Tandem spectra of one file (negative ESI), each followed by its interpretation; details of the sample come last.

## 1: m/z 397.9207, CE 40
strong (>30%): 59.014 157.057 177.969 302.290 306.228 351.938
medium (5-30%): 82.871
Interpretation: Likely inorganic or metal-containing ion. This scan alone may not settle the call. Estimated probability 0.78. Elutes at 0.6 min.

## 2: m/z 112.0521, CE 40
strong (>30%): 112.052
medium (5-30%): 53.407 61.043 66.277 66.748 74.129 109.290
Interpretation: Best ion formula, uncertain: C4H6N3O-. This scan alone may not settle the call. Elutes at 0.6 min.

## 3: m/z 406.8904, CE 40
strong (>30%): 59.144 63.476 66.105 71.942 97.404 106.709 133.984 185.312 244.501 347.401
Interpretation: Likely inorganic or metal-containing ion. This scan alone may not settle the call. Estimated probability 0.78. Elutes at 0.6 min.

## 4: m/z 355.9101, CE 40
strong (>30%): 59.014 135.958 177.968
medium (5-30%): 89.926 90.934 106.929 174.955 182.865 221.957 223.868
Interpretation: Likely inorganic or metal-containing ion. Estimated probability 0.80. Elutes at 0.6 min.

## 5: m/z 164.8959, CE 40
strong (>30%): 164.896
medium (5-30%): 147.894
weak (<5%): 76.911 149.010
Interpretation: Likely inorganic or metal-containing ion. This scan alone may not settle the call. Estimated probability 0.78. Elutes at 0.6 min.

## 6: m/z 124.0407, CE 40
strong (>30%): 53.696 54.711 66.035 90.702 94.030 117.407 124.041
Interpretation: Ion C6H6NO2-, likely [M-H]- of C6H7NO2; structure open. Elutes at 0.6 min.

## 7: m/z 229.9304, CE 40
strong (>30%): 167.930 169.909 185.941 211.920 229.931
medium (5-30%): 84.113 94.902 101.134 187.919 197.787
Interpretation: Likely inorganic or metal-containing ion. Estimated probability 0.80. Elutes at 0.6 min.

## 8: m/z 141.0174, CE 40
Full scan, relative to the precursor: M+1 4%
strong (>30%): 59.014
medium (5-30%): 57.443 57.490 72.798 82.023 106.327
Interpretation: Reads as salt cluster ion (C4H6O4Na-). This scan alone may not settle the call. Estimated probability 0.95. Elutes at 0.6 min.

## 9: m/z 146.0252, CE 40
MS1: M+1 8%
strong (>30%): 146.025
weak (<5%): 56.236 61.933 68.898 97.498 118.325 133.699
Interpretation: Composition C8H4NO2-; not identified further. This scan alone may not settle the call. Elutes at 0.7 min.

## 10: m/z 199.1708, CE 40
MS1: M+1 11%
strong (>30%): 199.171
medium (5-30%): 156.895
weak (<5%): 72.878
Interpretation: Best ion formula, uncertain: C12H23O2-. This scan alone may not settle the call. Elutes at 0.7 min.

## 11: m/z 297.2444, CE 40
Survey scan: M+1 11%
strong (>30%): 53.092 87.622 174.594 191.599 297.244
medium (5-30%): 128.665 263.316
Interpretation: Best ion formula, uncertain: C18H33O3-. This scan alone may not settle the call. Much of the strong signal is not assigned to this ion. Elutes at 0.7 min.

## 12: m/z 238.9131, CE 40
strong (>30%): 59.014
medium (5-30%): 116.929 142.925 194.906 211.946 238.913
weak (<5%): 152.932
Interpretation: Likely inorganic or metal-containing ion. Estimated probability 0.80. The spectrum may be mixed. Elutes at 0.7 min.

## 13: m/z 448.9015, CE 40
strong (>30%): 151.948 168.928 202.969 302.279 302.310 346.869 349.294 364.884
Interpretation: Likely inorganic or metal-containing ion. Estimated probability 0.65. Elutes at 0.7 min.

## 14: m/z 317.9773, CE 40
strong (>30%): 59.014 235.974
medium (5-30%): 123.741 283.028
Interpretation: Reads as salt cluster ion (C6H11NO8PNaK-). This scan alone may not settle the call. Estimated probability 0.82. Elutes at 0.8 min.

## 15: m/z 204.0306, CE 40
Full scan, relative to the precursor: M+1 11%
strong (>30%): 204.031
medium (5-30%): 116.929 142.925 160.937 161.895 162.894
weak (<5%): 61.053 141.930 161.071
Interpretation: Likely inorganic or metal-containing ion. Estimated probability 0.80. Elutes at 0.8 min.

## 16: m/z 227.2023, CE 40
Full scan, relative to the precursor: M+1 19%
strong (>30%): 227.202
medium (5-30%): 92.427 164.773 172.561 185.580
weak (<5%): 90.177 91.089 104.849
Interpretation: Best ion formula, uncertain: C14H27O2-. This scan alone may not settle the call. Elutes at 0.8 min.

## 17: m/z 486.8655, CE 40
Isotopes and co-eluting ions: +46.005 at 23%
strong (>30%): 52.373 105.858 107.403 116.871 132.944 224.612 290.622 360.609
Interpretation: Likely inorganic or metal-containing ion. This scan alone may not settle the call. Estimated probability 0.78. Elutes at 0.8 min.

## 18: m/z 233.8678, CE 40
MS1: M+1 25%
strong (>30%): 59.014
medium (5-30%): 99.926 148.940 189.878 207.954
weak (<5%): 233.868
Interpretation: Likely inorganic or metal-containing ion. Estimated probability 0.80. Elutes at 0.8 min.

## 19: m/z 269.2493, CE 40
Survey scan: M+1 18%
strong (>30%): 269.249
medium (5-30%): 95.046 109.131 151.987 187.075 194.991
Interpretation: Best ion formula, uncertain: C17H33O2-. Elutes at 0.8 min.

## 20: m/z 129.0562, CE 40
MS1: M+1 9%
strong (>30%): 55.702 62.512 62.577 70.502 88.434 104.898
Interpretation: Best ion formula, uncertain: C6H9O3-. This scan alone may not settle the call. Much of the strong signal is not assigned to this ion. Elutes at 0.8 min.

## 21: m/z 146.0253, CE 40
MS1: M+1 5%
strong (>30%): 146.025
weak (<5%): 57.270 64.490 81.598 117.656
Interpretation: Best ion formula, uncertain: C8H4NO2-. This scan alone may not settle the call. Elutes at 0.9 min.

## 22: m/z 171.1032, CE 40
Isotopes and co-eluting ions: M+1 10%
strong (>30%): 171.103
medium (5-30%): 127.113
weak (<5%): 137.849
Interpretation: Composition C9H15O3-; not identified further. This scan alone may not settle the call. Estimated probability 0.95. Elutes at 0.9 min.
Peak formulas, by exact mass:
- 171.103 C9H15O3- (precursor)
- 127.113 C8H15O-

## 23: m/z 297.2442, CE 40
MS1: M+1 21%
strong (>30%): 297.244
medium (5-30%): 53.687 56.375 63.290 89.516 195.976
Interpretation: Best ion formula, uncertain: C18H33O3-. This scan alone may not settle the call. Much of the strong signal is not assigned to this ion. Elutes at 0.9 min.

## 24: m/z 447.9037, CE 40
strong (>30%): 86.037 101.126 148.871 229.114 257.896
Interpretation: Likely inorganic or metal-containing ion. This scan alone may not settle the call. Estimated probability 0.78. Elutes at 0.9 min.

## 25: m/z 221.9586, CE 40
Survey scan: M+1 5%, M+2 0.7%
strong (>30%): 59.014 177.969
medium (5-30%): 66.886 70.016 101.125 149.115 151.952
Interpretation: Likely inorganic or metal-containing ion. This scan alone may not settle the call. Estimated probability 0.78. Elutes at 0.9 min.

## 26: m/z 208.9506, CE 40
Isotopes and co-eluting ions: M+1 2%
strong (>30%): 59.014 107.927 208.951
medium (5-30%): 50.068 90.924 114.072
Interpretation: Likely inorganic or metal-containing ion. This scan alone may not settle the call. Estimated probability 0.78. Elutes at 0.9 min.

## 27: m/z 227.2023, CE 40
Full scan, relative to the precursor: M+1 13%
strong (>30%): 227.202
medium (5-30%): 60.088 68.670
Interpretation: Best ion formula, uncertain: C14H27O2-. This scan alone may not settle the call. Elutes at 0.9 min.

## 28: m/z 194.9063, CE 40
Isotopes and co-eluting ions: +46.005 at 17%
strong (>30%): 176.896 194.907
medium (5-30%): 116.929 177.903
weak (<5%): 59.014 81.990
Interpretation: Likely inorganic or metal-containing ion. Estimated probability 0.80. Elutes at 1.0 min.

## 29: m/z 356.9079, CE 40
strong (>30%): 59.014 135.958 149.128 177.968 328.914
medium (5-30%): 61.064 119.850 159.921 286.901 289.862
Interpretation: Likely inorganic or metal-containing ion. Estimated probability 0.65. Elutes at 1.0 min.

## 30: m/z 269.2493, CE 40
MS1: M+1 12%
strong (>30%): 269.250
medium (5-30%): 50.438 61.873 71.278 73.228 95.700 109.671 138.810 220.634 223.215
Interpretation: Best ion formula, uncertain: C17H33O2-. This scan alone may not settle the call. Elutes at 1.0 min.

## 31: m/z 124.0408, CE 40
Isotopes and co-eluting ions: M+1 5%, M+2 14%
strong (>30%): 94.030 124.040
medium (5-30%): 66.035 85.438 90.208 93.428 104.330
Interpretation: Ion C6H6NO2-, likely [M-H]- of C6H7NO2; structure open. Class: Organooxygen compounds. Estimated probability 0.99. Elutes at 1.0 min.
Peak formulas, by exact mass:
- 124.040 C6H6NO2- (precursor)
- 94.030 C5H4NO-
- 66.035 C4H4N-
Possible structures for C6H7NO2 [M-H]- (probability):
- 5-(hydroxymethyl)-1H-pyrrole-2-carbaldehyde, O=Cc1ccc(CO)[nH]1, p=0.33
- 4-(hydroxymethyl)-1H-pyrrole-2-carbaldehyde, O=Cc1cc(CO)c[nH]1, p=0.11
- 3-(hydroxymethyl)-1H-pyrrole-2-carbaldehyde, O=Cc1[nH]ccc1CO, p=0.03
- other, p=0.53

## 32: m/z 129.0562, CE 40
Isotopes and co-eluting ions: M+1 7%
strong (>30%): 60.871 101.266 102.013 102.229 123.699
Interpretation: Best ion formula, uncertain: C6H9O3-. This scan alone may not settle the call. Much of the strong signal is not assigned to this ion. Elutes at 1.0 min.

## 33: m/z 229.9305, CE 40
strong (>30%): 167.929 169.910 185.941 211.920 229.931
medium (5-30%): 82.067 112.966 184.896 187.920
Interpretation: Likely inorganic or metal-containing ion. Estimated probability 0.80. Elutes at 1.0 min.

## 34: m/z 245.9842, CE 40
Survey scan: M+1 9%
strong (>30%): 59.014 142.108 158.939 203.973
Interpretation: Likely inorganic or metal-containing ion. This scan alone may not settle the call. Estimated probability 0.78. Elutes at 1.0 min.

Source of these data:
Sample origin: Mus musculus
Instrument: Thermo Q Exactive HF hybrid Orbitrap
Study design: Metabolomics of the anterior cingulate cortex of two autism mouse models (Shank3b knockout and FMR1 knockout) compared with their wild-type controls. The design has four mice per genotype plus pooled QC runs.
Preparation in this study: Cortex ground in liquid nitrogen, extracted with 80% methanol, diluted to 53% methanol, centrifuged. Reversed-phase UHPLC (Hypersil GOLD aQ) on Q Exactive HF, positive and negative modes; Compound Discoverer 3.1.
Genotype: wild type
Strain: FVB129 (wild-type control for FMR1)
Material: anterior cingulate cortex
Sample metadata: sample source: Anterior Cingulate Cortex
Study: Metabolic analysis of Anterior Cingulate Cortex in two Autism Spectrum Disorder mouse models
